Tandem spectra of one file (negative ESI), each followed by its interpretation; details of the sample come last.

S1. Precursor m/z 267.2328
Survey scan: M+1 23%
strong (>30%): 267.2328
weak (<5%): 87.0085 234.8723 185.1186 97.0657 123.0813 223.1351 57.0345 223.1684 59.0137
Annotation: Ion formula C17H31O2-; adduct and structure open. This scan alone may not settle the call. It comes off at 1612 s. Collision energy 30.

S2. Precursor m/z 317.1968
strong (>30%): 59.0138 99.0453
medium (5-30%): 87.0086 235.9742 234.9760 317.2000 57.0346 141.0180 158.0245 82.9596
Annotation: Fragment formulas: 99.0453 C5H7O2-, 59.0138 C2H3O2-. Tentative composition C16H29O6-. (p = 0.61) The spectrum may be mixed. It comes off at 1613 s. Collision energy 30.

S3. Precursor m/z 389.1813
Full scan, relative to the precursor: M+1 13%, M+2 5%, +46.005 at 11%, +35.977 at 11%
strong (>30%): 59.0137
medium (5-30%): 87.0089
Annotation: Fragment formulas: 87.0089 C3H3O3-, 59.0137 C2H3O2-. Tentative composition C18H29O9-. (p = 0.67). It comes off at 1613 s. Collision energy 30.

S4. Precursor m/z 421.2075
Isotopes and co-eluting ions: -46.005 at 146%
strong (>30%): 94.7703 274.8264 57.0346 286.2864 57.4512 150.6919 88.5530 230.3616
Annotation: Tentative composition C19H33O10-. Another ion of the same compound would help confirm this. Some main peaks are unassigned, so the spectrum may be mixed. It comes off at 1612 s. Collision energy 30.

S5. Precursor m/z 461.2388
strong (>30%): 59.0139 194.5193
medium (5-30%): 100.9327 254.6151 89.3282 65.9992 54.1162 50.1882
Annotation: Ion formula C22H37O10-; adduct and structure open. This scan alone may not settle the call. Some main peaks are unassigned, so the spectrum may be mixed. The spectrum may be mixed. It comes off at 1614 s. Collision energy 30.

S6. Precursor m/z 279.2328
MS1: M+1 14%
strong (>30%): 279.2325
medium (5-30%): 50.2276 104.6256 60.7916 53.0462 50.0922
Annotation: Ion formula C18H31O2-; adduct and structure open. This scan alone may not settle the call. It comes off at 1612 s. Collision energy 30.

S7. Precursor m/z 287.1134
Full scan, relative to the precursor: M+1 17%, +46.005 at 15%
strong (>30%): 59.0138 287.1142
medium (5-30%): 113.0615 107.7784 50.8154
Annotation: Assigned ions: 113.0615 C6H9O2-, 59.0138 C2H3O2-. Tentative composition C13H19O7-. (p = 0.73). It comes off at 1613 s. Collision energy 30.

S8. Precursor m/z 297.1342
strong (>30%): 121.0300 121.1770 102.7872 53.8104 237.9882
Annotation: Tentative composition C15H21O6-. This scan alone may not settle the call. The spectrum may be mixed. It comes off at 1612 s. Collision energy 30.

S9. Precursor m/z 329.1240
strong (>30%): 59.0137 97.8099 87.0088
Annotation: Main product ions: 87.0088 C3H3O3-, 59.0137 C2H3O2-. Tentative composition C15H21O8-. (p = 0.59) The spectrum may be mixed. It comes off at 1612 s. Collision energy 30.

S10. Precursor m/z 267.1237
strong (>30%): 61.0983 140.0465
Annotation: Tentative composition C14H19O5-. Another ion of the same compound would help confirm this. The spectrum may be mixed. It comes off at 1613 s. Collision energy 30.

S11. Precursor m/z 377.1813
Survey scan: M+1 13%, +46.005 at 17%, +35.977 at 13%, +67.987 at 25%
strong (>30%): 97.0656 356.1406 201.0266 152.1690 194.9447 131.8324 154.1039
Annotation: Tentative composition C17H29O9-. This scan alone may not settle the call. Some main peaks are unassigned, so the spectrum may be mixed. It comes off at 1613 s. Collision energy 30.

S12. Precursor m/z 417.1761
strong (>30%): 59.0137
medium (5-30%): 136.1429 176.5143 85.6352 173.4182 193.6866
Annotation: Ion formula C19H29O10-; adduct and structure open. This scan alone may not settle the call. Some main peaks are unassigned, so the spectrum may be mixed. The spectrum may be mixed. It comes off at 1614 s. Collision energy 30.

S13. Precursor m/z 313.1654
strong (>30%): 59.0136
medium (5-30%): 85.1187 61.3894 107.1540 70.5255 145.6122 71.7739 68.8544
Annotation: Tentative composition C16H25O6-. This scan alone may not settle the call. Some main peaks are unassigned, so the spectrum may be mixed. The spectrum may be mixed. It comes off at 1613 s. Collision energy 30.

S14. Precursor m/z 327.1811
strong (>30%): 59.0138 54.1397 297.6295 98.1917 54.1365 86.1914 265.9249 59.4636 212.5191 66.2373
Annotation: Tentative composition C17H27O6-. This scan alone may not settle the call. Some main peaks are unassigned, so the spectrum may be mixed. The spectrum may be mixed. It comes off at 1612 s. Collision energy 30.

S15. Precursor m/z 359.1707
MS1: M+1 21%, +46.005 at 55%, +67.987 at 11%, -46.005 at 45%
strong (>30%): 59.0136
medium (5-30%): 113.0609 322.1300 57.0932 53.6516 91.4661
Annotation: Peaks explained: 113.0609 C6H9O2-, 59.0136 C2H3O2-. Ion formula C17H27O8-; adduct and structure open. (p = 0.91). It comes off at 1613 s. Collision energy 30.

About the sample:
Organism: Caenorhabditis elegans
MS platform: Thermo Orbitrap ID-X Tribrid
Preparation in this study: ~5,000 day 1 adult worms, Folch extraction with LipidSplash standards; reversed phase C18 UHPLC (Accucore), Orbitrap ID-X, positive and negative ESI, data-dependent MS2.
Sample: medium: NGM plates with OP50, 51 mM NaCl; time: day 1 adult; method: negative mode lipidomics, C18; genotype: osm-8(dr170) mutant; material: whole worms (day 1 adults)
Data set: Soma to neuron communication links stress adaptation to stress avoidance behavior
